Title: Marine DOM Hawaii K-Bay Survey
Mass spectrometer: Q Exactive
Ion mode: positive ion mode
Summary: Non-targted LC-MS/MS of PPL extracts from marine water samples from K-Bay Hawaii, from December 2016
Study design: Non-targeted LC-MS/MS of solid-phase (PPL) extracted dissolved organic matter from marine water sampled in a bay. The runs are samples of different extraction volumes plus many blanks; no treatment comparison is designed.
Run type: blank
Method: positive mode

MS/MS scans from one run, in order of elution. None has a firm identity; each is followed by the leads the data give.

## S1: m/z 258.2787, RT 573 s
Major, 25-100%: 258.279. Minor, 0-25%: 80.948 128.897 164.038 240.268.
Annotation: Ion C16H36NO+, likely [M+H]+ of C16H35NO; structure open.
Possible structures for C16H35NO [M+H]+ (probability): 16-aminohexadecan-1-ol, NCCCCCCCCCCCCCCCCO 0.27; 1-aminohexadecan-2-ol, CCCCCCCCCCCCCCC(O)CN 0.05; none of these 0.68
Peaks: 240.268 C16H34N+ (H2O lost); 258.279 precursor

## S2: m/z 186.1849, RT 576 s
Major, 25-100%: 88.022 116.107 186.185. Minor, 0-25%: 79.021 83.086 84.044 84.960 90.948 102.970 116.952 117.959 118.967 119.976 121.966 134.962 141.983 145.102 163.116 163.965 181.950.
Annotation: Ion C11H24NO+, likely [M+H]+ of C11H23NO; structure open. Much of the strong signal is not assigned to this ion.

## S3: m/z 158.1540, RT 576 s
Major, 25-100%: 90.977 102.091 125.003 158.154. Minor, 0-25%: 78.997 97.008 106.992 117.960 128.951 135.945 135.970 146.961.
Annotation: Ion formula probably C9H20NO+. This scan alone may not settle the call.

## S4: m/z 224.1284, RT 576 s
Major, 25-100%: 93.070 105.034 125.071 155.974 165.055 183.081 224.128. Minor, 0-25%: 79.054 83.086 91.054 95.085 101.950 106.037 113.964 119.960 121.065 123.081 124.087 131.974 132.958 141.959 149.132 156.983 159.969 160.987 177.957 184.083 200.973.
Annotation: Ion formula probably C12H18NO3+.

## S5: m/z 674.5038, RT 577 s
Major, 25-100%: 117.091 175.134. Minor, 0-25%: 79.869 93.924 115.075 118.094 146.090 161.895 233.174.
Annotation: [M+NH4]+ of C33H68O12; best candidate, uncertain: PPG (11), CC(O)COC(C)COC(C)COC(C)COC(C)COC(C)COC(C)COC(C)COC(C)COC(C)COC(C)CO. Likely class: Organooxygen compounds.
Possible structures for C33H68O12 [M+NH4]+ (probability): PPG (11), CC(O)COC(C)COC(C)COC(C)COC(C)COC(C)COC(C)COC(C)COC(C)COC(C)COC(C)CO 0.69; none of these 0.31
Peaks: 115.075 C6H11O2+; 117.091 C6H13O2+; 175.134 C9H19O3+; 233.174 C12H25O4+

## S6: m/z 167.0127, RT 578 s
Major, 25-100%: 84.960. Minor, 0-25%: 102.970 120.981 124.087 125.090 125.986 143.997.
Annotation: Reads as inorganic or metal-containing ion.

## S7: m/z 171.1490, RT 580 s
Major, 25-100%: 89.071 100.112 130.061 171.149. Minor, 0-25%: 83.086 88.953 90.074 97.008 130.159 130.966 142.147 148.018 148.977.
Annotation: Ion C9H19N2O+, likely [M+H]+ of C9H18N2O; structure open.
Possible structures for C9H18N2O [M+H]+ (probability): 2-amino-N-cyclohexylpropanamide, CC(N)C(=O)NC1CCCCC1 0.25; 1-Cyclohexyl-3-ethylurea, CCNC(=O)NC1CCCCC1 0.12; none of these 0.63
Peaks: 83.086 C6H11+ (C3H8N2O lost); 89.071 C3H9N2O+ (C6H10 lost); 100.112 C6H14N+ (C3H5NO lost); 171.149 precursor

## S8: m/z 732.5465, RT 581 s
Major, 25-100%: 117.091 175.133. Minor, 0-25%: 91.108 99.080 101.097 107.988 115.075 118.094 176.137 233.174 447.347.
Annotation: Likely PPG (12), CC(O)COC(C)COC(C)COC(C)COC(C)COC(C)COC(C)COC(C)COC(C)COC(C)COC(C)COC(C)CO (C36H74O13, [M+NH4]+). Likely class: Organooxygen compounds.
Possible structures for C36H74O13 [M+NH4]+ (probability): PPG (12), CC(O)COC(C)COC(C)COC(C)COC(C)COC(C)COC(C)COC(C)COC(C)COC(C)COC(C)COC(C)CO 0.88; none of these 0.12
Peaks: 99.080 C6H11O+; 101.097 C6H13O+; 115.075 C6H11O2+; 117.091 C6H13O2+; 175.133 C9H19O3+; 233.174 C12H25O4+

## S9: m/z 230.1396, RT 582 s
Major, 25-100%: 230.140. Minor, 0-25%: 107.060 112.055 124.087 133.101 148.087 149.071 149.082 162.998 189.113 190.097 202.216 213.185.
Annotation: Ion formula probably C12H16N5+.
Peaks: 107.060 C6H7N2+ (C6H9N3 lost); 124.087 C6H10N3+ (C6H6N2 lost); 148.087 C8H10N3+ (C4H6N2 lost); 149.082 C7H9N4+ (C5H7N lost); 189.113 C10H13N4+ (C2H3N lost); 230.140 precursor

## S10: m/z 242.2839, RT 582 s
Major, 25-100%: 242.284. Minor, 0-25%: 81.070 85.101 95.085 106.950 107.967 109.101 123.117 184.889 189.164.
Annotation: The ion is C16H36N+.

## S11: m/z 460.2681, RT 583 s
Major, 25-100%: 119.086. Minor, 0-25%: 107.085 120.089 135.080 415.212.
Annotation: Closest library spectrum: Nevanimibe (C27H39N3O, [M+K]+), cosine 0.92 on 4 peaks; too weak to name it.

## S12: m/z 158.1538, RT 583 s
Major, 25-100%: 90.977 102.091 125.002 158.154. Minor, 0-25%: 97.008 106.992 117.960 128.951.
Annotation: Ion formula probably C9H20NO+. Possibly formed in the source.

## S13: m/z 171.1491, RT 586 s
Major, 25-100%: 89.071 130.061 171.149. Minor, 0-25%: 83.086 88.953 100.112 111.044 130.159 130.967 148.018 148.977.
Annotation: Ion C9H19N2O+, likely [M+H]+ of C9H18N2O; structure open.
Possible structures for C9H18N2O [M+H]+ (probability): 2-amino-N-cyclohexylpropanamide, CC(N)C(=O)NC1CCCCC1 0.25; 1-Cyclohexyl-3-ethylurea, CCNC(=O)NC1CCCCC1 0.12; none of these 0.63
Peaks: 83.086 C6H11+ (C3H8N2O lost); 89.071 C3H9N2O+ (C6H10 lost); 100.112 C6H14N+ (C3H5NO lost); 171.149 precursor

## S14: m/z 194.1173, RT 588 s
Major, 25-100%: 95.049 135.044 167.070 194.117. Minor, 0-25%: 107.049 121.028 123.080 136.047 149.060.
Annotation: The ion is C11H16NO2+.
Peaks: 95.049 C6H7O+ (C5H9NO lost); 107.049 C7H7O+ (C4H9NO lost); 121.028 C7H5O2+ (C4H11N lost); 123.080 C8H11O+ (C3H5NO lost); 135.044 C8H7O2+ (C3H9N lost); 149.060 C9H9O2+ (C2H7N lost); 194.117 precursor

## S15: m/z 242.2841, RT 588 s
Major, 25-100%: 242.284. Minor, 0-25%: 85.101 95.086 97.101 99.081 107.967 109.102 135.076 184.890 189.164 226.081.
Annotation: The ion is C16H36N+. This scan alone may not settle the call.
Peaks: 85.101 C6H13+ (C10H23N lost); 97.101 C7H13+ (C9H23N lost); 242.284 precursor

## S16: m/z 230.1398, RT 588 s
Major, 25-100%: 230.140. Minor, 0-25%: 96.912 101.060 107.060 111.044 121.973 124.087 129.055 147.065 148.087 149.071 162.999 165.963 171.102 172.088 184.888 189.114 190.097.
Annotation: Ion formula probably C12H16N5+.
Peaks: 107.060 C6H7N2+ (C6H9N3 lost); 124.087 C6H10N3+ (C6H6N2 lost); 147.065 C7H7N4+ (C5H9N lost); 148.087 C8H10N3+ (C4H6N2 lost); 172.088 C10H10N3+ (C2H6N2 lost); 189.114 C10H13N4+ (C2H3N lost); 230.140 precursor

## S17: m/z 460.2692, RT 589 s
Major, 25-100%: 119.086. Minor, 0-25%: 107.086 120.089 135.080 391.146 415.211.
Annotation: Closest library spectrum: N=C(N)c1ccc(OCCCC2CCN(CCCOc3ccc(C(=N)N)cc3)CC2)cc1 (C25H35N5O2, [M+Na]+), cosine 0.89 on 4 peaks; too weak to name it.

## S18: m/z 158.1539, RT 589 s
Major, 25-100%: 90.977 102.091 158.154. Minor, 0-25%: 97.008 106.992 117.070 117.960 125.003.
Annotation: The ion is C9H20NO+. This scan alone may not settle the call.

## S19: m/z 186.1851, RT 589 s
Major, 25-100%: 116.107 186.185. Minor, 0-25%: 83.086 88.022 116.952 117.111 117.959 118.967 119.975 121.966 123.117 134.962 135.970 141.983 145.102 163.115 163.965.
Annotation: Ion C11H24NO+, likely [M+H]+ of C11H23NO; structure open.
